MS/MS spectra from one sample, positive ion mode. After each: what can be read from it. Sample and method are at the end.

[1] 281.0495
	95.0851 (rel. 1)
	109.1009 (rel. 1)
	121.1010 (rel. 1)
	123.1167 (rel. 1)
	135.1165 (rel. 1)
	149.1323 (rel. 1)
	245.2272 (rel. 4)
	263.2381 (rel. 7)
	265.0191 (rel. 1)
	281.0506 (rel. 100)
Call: No formula scored well. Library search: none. RT 671 s.

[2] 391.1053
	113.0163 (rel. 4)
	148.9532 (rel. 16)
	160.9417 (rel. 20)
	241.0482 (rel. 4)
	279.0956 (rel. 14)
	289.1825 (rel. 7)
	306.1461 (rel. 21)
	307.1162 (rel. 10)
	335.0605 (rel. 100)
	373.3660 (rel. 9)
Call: Ranked ion formulas (unconfirmed): C17H19N4O5S+, score 0.17. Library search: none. RT 930 s.

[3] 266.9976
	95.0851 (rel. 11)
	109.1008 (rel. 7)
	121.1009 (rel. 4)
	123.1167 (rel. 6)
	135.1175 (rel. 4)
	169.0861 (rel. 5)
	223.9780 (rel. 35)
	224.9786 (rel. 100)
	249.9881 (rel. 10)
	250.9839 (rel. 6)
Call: No formula scored well. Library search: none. RT 981 s.

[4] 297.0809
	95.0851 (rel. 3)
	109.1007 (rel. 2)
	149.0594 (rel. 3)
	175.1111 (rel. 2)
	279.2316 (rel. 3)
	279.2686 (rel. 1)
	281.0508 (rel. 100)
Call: Likely siloxane background ion. A better scan would help confirm this. RT 1237 s.

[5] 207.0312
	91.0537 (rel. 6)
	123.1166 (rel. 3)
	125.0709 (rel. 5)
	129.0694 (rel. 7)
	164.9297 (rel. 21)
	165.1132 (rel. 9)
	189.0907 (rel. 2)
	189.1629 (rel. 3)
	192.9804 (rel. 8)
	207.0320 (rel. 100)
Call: By mass alone: 91.0537 C7H7+. Possible markers: 91.0537 (benzyl or tropylium). No formula scored well. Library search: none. RT 1260 s.

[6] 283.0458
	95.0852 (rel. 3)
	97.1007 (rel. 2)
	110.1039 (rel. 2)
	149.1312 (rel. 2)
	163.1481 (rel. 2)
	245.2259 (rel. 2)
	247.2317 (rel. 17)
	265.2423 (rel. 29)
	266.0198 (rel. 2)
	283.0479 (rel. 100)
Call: By mass alone: 97.1007 C7H13+, 95.0852 C7H11+. No formula scored well. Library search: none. RT 1279 s.

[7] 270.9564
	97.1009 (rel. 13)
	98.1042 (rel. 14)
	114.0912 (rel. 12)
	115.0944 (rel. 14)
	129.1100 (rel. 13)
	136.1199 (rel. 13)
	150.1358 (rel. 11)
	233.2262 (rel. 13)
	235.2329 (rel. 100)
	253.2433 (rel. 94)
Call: No formula scored well. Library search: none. RT 1337 s.

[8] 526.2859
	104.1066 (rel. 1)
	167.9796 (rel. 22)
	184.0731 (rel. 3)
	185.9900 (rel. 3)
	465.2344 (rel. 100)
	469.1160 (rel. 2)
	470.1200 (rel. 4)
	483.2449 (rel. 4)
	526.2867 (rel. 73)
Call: Ranked ion formulas (unconfirmed): C27H41N3NaO6+, score 0.11. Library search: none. RT 1455 s.

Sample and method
Species: Homo sapiens
Mass spectrometer: LTQ Orbitrap Velos
This injection: time: 24 hours; treatment: mock infection; method: lipidomics, positive mode; material: Calu-3 2B4 cells
Dataset: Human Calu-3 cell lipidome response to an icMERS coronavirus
